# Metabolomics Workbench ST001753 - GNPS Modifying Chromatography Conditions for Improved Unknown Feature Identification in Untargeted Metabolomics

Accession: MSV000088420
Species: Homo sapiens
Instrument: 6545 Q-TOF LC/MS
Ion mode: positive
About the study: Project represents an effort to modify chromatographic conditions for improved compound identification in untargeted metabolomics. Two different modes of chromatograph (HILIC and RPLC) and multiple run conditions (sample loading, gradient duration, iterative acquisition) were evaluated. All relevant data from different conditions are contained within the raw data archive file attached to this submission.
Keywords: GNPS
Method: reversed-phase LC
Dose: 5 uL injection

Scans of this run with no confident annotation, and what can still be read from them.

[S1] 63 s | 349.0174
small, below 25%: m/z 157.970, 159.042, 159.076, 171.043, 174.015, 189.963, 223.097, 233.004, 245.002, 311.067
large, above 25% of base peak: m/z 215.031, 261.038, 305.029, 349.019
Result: Mass differences fit CO2 to 305.029. Formula: undetermined. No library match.

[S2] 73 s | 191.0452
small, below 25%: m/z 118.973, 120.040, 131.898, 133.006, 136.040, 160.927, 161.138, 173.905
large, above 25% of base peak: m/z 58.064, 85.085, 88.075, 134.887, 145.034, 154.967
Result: Tentative composition C9H7N2O3+. A better scan would help confirm this. Some main peaks are unassigned, so the spectrum may be mixed.

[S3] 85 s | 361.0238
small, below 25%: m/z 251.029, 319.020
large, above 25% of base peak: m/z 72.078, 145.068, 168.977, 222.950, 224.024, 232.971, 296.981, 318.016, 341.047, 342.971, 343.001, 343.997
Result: Mass differences fit NH3 to 343.997, HNCO to 318.016. Formula: undetermined. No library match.
